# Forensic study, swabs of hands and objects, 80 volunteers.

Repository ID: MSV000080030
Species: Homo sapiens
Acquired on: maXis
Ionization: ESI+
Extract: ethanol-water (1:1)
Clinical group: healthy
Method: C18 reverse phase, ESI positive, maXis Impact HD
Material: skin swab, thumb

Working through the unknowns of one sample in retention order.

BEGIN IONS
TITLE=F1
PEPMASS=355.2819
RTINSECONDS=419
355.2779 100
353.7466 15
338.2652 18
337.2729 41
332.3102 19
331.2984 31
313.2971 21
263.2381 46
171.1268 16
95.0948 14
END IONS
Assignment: Precursor loses H2O to 337.2729.

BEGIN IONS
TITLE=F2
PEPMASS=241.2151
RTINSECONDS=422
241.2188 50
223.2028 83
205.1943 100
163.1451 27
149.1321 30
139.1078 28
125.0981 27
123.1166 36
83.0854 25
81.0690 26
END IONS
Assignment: Ion formula probably C15H29O2+. This scan alone may not settle the call.

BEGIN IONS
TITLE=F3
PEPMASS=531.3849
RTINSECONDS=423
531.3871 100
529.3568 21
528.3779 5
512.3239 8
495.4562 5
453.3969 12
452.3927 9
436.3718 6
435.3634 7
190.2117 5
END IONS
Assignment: Ion formula probably C27H56NaO8+. This ion alone may not settle the call.

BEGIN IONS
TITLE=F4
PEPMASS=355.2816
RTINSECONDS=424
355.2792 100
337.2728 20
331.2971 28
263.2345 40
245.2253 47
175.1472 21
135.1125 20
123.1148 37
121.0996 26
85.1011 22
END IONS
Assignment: Precursor loses H2O to 337.2728. Fragments with one fitting formula: 85.1011 C6H13+.

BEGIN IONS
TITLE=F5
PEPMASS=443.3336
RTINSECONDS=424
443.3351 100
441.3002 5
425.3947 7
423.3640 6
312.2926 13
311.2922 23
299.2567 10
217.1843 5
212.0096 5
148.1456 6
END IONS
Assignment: Ion formula C23H48NaO6+; adduct and structure open. This ion alone may not settle the call.

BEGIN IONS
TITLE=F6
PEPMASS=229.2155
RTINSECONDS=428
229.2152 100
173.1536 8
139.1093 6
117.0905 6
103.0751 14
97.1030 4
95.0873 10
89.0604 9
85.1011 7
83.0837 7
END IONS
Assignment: Ion formula C14H29O2+; adduct and structure open.

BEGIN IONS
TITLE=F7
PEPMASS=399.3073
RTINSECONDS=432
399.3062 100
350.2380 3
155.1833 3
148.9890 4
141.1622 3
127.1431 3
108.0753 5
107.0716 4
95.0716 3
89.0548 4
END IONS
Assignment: Ion formula C21H44NaO5+; adduct and structure open. This ion alone may not settle the call.

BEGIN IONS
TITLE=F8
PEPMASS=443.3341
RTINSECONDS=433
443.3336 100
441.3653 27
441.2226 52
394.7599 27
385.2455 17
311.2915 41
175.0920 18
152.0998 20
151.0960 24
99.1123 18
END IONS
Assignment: Ion formula probably C23H48NaO6+. This ion alone may not settle the call. Some main peaks are unassigned, so the spectrum may be mixed.

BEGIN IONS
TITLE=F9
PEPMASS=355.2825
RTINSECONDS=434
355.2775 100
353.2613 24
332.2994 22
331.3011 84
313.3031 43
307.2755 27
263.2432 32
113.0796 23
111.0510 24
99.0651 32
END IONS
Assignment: Fragments with one fitting formula: 99.0651 C3H7N4+.

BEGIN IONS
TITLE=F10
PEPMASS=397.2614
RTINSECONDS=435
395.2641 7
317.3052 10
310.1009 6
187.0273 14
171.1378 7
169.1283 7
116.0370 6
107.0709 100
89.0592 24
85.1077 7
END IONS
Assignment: Ion formula probably C19H41O6S+. This scan alone may not settle the call.
Possible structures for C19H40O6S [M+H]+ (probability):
  CCCCCCCCCCCC(CCS(=O)(=O)O)COCCOCCO 0.15
  CCCCCCC(CCCC)COCCOCCOCCCS(=O)(=O)O 0.07
  2-[2-(2-dodecoxyethoxy)ethoxy]ethyl methanesulfonate, CCCCCCCCCCCCOCCOCCOCCOS(C)(=O)=O 0.06
  2-(2-pentadecoxyethoxy)ethyl hydrogen sulfate, CCCCCCCCCCCCCCCOCCOCCOS(=O)(=O)O 0.04
  something else 0.68
Peaks:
  317.3052 = C19H41O3+ (loss of SO3)
  187.0273 = C4H11O6S+
  171.1378 = C10H19O2+
  107.0709 = C4H11O3+
  89.0592 = C4H9O2+

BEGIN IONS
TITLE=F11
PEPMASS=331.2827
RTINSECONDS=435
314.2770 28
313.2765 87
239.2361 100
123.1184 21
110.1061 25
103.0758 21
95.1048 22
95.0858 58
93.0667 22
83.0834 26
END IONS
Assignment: Ion formula C19H39O4+; adduct and structure open.

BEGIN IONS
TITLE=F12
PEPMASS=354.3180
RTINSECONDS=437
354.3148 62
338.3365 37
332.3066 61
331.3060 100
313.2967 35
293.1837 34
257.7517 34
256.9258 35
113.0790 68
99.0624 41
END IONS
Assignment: No annotation.

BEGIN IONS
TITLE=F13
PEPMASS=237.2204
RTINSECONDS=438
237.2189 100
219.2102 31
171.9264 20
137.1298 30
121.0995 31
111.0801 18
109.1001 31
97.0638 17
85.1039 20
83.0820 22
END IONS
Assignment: Ion formula C16H29O+; adduct and structure open. Some main peaks are unassigned, so the spectrum may be mixed.

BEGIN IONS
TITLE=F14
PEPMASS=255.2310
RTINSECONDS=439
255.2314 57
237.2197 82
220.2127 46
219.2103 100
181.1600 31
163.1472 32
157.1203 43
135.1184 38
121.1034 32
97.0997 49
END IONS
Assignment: Ion formula C16H31O2+; adduct and structure open.

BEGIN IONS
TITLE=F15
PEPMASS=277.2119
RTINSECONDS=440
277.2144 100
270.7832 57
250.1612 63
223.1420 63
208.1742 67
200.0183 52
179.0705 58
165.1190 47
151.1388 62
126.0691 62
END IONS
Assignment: Ion formula C16H30NaO2+; adduct and structure open. This ion alone may not settle the call. Some main peaks are unassigned, so the spectrum may be mixed.

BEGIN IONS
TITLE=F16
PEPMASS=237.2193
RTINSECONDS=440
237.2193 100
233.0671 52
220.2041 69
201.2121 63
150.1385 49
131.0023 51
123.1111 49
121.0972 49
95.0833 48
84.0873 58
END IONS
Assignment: Ion formula probably C16H29O+. This scan alone may not settle the call. Some main peaks are unassigned, so the spectrum may be mixed.

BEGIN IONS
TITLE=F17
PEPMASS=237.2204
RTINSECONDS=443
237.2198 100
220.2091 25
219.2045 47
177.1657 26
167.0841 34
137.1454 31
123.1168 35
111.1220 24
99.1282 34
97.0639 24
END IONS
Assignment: Likely formula C16H28O ([M+H]+, ion C16H29O+). Some main peaks are unassigned, so the spectrum may be mixed.

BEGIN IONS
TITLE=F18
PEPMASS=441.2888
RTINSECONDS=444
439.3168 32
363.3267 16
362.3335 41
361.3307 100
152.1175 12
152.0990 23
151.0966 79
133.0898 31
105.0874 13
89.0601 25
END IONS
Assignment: Ion formula probably C21H45O7S+. This scan alone may not settle the call. Some main peaks are unassigned, so the spectrum may be mixed.

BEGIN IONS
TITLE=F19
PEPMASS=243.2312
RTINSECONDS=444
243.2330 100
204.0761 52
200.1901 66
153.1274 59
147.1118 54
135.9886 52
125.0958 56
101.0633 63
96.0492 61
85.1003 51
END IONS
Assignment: Likely formula C15H30O2 ([M+H]+, ion C15H31O2+). Some main peaks are unassigned, so the spectrum may be mixed.

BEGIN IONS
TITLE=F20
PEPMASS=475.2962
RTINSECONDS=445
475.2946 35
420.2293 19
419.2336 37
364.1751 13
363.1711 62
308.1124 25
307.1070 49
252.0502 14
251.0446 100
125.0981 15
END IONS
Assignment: Ion formula probably C28H44O4P+. Class: Organic phosphoric acids and derivatives.
Possible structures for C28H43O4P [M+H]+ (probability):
  CC(C)(C)CC(C)(C)c1ccc(OP(=O)(O)Oc2ccc(C(C)(C)CC(C)(C)C)cc2)cc1 0.20
  bis(4-tert-butylphenyl) 2-ethylhexyl phosphate, CCCCC(CC)COP(=O)(Oc1ccc(C(C)(C)C)cc1)Oc1ccc(C(C)(C)C)cc1 0.12
  bis(2,4-ditert-butylphenyl) hydrogen phosphate, CC(C)(C)c1ccc(OP(=O)(O)Oc2ccc(C(C)(C)C)cc2C(C)(C)C)c(C(C)(C)C)c1 0.05
  bis(4-octylphenyl) hydrogen phosphate, CCCCCCCCc1ccc(OP(=O)(O)Oc2ccc(CCCCCCCC)cc2)cc1 0.03
  something else 0.60
Peaks:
  475.2946 = C28H44O4P+ (precursor)
  419.2336 = C24H36O4P+ (loss of C4H8)
  363.1711 = C20H28O4P+ (loss of C8H16)
  307.1070 = C16H20O4P+ (loss of C12H24)
  251.0446 = C12H12O4P+

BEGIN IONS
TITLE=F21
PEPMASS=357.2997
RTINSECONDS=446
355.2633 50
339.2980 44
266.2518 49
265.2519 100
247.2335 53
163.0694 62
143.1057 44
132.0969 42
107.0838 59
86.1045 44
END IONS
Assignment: Ion formula probably C21H41O4+. Some main peaks are unassigned, so the spectrum may be mixed.

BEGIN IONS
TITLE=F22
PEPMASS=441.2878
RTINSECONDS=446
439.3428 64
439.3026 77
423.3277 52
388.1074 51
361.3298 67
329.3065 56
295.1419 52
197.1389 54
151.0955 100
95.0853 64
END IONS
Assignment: Ion formula probably C21H45O7S+. This scan alone may not settle the call. Some main peaks are unassigned, so the spectrum may be mixed.

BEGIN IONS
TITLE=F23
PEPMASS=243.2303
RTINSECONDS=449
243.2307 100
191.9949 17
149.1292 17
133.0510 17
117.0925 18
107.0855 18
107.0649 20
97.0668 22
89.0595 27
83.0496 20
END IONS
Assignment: Likely formula C15H30O2 ([M+H]+, ion C15H31O2+).

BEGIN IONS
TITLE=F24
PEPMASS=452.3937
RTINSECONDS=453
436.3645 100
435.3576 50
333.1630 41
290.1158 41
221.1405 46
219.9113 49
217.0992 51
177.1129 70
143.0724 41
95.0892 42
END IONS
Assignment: Ion formula C24H54NO6+; adduct and structure open. This scan alone may not settle the call. Some main peaks are unassigned, so the spectrum may be mixed.

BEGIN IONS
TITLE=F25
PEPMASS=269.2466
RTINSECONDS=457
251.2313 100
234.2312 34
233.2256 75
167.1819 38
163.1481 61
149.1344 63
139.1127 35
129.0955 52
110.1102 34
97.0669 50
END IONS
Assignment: Ion formula C17H33O2+; adduct and structure open. Some main peaks are unassigned, so the spectrum may be mixed.

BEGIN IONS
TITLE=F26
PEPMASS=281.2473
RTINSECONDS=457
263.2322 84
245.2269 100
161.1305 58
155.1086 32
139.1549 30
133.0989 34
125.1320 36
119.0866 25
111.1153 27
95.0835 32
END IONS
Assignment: Ion formula C18H33O2+; adduct and structure open. Some main peaks are unassigned, so the spectrum may be mixed.

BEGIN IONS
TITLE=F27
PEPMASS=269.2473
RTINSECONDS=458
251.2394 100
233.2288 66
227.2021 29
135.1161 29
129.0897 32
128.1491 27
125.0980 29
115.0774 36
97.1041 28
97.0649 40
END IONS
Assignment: Ion formula probably C17H33O2+. Some main peaks are unassigned, so the spectrum may be mixed.

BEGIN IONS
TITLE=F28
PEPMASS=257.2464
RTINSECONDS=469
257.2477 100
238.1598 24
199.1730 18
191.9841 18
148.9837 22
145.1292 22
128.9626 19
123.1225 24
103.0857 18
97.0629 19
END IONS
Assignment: Ion formula probably C16H33O2+. Some main peaks are unassigned, so the spectrum may be mixed.

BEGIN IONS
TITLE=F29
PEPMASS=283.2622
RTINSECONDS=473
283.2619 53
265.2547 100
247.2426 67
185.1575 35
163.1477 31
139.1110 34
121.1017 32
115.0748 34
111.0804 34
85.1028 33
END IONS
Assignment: Ion formula C18H35O2+; adduct and structure open.

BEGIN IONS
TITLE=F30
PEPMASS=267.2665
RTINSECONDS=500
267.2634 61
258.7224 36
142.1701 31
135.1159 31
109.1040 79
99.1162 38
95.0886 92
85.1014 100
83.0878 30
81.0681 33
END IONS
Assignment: Fragments with one fitting formula: 99.1162 C7H15+, 85.1014 C6H13+.

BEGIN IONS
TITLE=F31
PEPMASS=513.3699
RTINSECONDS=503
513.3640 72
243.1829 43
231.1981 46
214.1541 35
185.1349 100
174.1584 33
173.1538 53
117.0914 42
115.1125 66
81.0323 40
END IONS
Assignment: Fragments with one fitting formula: 174.1584 C8H20N3O+, 173.1538 C10H21O2+, 117.0914 C6H13O2+, 115.1125 C7H15O+.

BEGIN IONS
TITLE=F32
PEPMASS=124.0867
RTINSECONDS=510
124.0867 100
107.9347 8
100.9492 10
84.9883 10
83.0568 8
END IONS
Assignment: Ion formula probably C6H10N3+.

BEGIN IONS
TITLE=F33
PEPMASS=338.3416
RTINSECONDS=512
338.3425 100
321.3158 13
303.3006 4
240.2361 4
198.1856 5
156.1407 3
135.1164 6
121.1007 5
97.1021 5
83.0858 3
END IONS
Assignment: Probably FA 22:1 amide, C22H43NO, as [M+H]+.
Peaks:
  338.3425 = C22H44NO+ (precursor)
  321.3158 = C22H41O+ (loss of NH3)
  198.1856 = C12H24NO+ (loss of C10H20)
  135.1164 = C10H15+
  121.1007 = C9H13+
  83.0858 = C6H11+

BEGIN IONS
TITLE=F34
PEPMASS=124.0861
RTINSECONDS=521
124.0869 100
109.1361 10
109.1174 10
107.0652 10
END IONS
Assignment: Ion formula probably C6H10N3+. This scan alone may not settle the call.
